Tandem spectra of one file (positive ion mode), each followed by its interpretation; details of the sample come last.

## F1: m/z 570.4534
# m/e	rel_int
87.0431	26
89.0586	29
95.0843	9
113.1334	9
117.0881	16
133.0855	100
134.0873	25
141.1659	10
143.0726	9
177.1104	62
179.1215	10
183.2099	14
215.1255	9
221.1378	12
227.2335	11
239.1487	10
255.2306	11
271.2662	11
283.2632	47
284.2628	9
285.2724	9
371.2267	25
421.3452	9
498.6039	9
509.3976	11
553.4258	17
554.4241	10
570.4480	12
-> C29H64NO9+; most likely C29H60O9 as [M+NH4]+. No structure assigned. This scan alone may not settle the call. Confidence 0.73. Retention time: 6.7 min.
Structure candidates for C29H60O9 [M+NH4]+, most likely first: 0.31 CCCCCCCCCCCCCOCCOCCOCCOCCOCCOCCOCCOCCO; 0.04 CC(C)CCCCCCCCCCOCCOCCOCCOCCOCCOCCOCCOCCO; 0.03 CCCCCCCCOCCOCCOCCOCCOCCOCCOCCOCCOCCCCC; 0.03 CCCCCCCOCCOCCOCCOCCOCCOCCOCCOCCOCCCCCC; 0.59 not listed

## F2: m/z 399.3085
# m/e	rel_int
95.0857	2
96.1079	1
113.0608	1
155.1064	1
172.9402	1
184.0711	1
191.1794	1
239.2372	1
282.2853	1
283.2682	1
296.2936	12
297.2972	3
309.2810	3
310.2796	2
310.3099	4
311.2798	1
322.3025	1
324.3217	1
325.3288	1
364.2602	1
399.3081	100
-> By mass alone: 113.0608 C6H9O2+, 95.0857 C7H11+. Retention time: 6.7 min.

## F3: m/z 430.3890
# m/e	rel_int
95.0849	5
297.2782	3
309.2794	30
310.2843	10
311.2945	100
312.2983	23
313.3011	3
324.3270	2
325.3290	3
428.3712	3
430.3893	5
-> [M]+ of C25H52NO4; a weak lead is bis(2-hydroxyethyl)-methyl-(2-octadecanoyloxyethyl)azanium, CCCCCCCCCCCCCCCCCC(=O)OCC[N+](C)(CCO)CCO or something close to it. This scan alone may not settle the call. Confidence 0.56. Retention time: 6.7 min.
Structure candidates, most likely first: 0.56 bis(2-hydroxyethyl)-methyl-(2-octadecanoyloxyethyl)azanium, CCCCCCCCCCCCCCCCCC(=O)OCC[N+](C)(CCO)CCO as [M]+; 0.03 2-(2-prop-2-enoxyethoxy)ethyl octadecanoate, C=CCOCCOCCOC(=O)CCCCCCCCCCCCCCCCC as [M+NH4]+; 0.03 2-[2-[2-(methylamino)ethoxy]ethoxy]ethyl octadecanoate, CCCCCCCCCCCCCCCCCC(=O)OCCOCCOCCNC as [M+H]+; 0.38 not listed

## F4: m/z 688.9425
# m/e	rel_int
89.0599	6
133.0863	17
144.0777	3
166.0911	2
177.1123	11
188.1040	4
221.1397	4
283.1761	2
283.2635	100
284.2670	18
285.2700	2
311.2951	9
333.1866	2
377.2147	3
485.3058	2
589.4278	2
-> By mass alone: 89.0599 C4H9O2+. Retention time: 6.9 min.

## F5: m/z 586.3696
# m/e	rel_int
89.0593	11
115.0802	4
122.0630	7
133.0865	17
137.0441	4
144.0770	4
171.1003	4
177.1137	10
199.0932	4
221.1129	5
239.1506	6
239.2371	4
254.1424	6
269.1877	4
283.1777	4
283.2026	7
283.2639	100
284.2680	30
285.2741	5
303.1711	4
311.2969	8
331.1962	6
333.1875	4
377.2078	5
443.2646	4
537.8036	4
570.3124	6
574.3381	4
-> By mass alone: 89.0593 C4H9O2+. Retention time: 6.9 min.

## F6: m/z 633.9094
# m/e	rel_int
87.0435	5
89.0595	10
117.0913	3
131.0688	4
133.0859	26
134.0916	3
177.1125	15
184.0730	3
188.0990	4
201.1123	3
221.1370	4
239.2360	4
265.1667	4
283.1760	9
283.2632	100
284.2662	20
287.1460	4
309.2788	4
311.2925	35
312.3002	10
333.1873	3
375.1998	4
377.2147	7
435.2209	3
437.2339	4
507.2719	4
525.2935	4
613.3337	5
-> By mass alone: 89.0595 C4H9O2+, 87.0435 C4H7O2+. Retention time: 6.9 min.

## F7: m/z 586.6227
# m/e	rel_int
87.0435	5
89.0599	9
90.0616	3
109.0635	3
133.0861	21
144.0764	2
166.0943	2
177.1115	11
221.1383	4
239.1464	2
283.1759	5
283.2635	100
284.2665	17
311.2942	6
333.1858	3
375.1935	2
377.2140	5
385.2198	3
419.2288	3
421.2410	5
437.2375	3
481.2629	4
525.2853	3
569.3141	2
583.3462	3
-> By mass alone: 89.0599 C4H9O2+, 87.0435 C4H7O2+. Retention time: 6.9 min.

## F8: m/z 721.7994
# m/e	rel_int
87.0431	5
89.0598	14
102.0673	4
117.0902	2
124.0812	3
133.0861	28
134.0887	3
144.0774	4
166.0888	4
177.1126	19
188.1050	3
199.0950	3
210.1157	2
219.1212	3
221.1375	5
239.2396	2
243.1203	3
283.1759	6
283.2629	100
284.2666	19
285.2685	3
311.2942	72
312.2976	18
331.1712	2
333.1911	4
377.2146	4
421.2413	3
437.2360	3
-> By mass alone: 89.0598 C4H9O2+, 87.0431 C4H7O2+. Retention time: 7.0 min.

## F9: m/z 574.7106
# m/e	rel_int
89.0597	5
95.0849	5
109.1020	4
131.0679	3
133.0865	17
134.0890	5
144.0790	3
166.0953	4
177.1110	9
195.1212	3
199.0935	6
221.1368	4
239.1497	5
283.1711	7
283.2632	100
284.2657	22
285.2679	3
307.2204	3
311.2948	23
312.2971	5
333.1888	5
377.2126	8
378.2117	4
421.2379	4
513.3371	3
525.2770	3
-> By mass alone: 89.0597 C4H9O2+. Retention time: 7.1 min.

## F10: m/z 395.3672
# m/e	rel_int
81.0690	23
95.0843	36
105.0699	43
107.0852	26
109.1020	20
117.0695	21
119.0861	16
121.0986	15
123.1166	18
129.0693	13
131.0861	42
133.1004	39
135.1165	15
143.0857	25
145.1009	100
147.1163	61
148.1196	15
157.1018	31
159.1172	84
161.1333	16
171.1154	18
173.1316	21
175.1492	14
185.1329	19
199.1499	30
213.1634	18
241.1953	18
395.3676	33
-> Fragments: 159.1172 C12H15+, 145.1009 C11H13+. Ion formula probably C29H47+. Confidence 0.88. Retention time: 7.1 min.
Structure candidates, most likely first: 0.19 Ikshusterol, CCC(CCC(C)C1CCC2C3C(O)C=C4CC(O)CCC4(C)C3CCC12C)C(C)C as [M+H-2H2O]+; 0.04 Stigmast-4-ene-3,6-diol, CCC(CCC(C)C1CCC2C3CC(O)C4=CC(O)CCC4(C)C3CCC12C)C(C)C as [M+H-2H2O]+; 0.04 CCC(CCC(C)C1CCC2C3C=CC4=CC=CCC4(C)C3CCC12C)C(C)C as [M+H]+; 0.73 not listed

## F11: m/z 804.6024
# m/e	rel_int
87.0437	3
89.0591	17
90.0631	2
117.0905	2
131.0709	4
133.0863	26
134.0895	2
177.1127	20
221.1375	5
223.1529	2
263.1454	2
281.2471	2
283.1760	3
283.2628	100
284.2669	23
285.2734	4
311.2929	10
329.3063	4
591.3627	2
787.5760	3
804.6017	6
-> C40H86NO14+; most likely C40H82O14 as [M+NH4]+. No structure assigned. This scan alone may not settle the call. Confidence 0.72. Retention time: 7.1 min.
Structure candidates for C40H82O14 [M+NH4]+, most likely first: 0.29 CCCCCCCCCCCCCCOCCOCCOCCOCCOCCOCCOCCOCCOCCOCCOCCOCCOCCO; 0.71 not listed

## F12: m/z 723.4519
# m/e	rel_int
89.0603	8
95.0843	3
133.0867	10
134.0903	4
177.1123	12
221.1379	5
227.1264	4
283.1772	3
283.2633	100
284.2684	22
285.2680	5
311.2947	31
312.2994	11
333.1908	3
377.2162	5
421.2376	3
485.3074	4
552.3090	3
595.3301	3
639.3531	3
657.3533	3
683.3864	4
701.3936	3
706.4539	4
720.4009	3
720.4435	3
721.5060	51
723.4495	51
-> By mass alone: 89.0603 C4H9O2+. Retention time: 7.2 min.

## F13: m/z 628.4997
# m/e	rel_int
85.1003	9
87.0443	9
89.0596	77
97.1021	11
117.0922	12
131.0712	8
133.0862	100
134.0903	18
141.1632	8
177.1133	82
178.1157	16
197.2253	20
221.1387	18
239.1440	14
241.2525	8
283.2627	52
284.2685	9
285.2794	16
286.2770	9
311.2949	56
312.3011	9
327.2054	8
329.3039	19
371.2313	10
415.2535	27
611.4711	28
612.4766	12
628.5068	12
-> Main product ions: 311.2949 C20H39O2+, 89.0596 C4H9O2+. C32H70NO10+; most likely C32H66O10 as [M+NH4]+. No structure assigned. Confidence 0.94. Retention time: 7.2 min.
Structure candidates for C32H66O10 [M+NH4]+, most likely first: 0.30 CCCCCCCCCCCCCCOCCOCCOCCOCCOCCOCCOCCOCCOCCO; 0.70 not listed

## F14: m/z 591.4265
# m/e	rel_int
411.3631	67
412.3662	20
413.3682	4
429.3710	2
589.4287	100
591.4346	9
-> C35H59O7+; most likely C35H58O7 as [M+H]+. No structure assigned. Retention time: 7.2 min.

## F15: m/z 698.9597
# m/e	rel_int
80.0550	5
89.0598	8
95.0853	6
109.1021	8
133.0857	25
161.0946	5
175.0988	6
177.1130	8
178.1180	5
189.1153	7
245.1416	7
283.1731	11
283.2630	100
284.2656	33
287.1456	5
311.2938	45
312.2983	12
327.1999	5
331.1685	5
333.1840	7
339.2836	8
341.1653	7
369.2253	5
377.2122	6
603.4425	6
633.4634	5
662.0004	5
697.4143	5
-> By mass alone: 109.1021 C8H13+, 95.0853 C7H11+, 89.0598 C4H9O2+. Retention time: 7.2 min.

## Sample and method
Source: Homo sapiens
Instrument: maXis
This injection: material: hand skin swab; extract: methanol 100%; time: clinic visit; side: Left; method: reverse phase C18, ESI positive, maXis Impact HD; treatment: immunosuppressant therapy after organ transplant; clinical group: transplant recipients, chronic illness
Title: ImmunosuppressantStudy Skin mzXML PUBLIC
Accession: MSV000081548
